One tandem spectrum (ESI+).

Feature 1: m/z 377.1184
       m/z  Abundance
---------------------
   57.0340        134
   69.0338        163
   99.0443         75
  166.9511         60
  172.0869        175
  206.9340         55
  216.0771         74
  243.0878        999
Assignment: Low-mass fragments fit 172.0869 C10H10N3+, 99.0443 C5H7O2+, 69.0338 C4H5O+, 57.0340 C3H5O+. Formula: undetermined. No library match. Eluted at 147 s.

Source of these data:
Source given for the study: environmental samples
Instrument: Q Exactive
Method: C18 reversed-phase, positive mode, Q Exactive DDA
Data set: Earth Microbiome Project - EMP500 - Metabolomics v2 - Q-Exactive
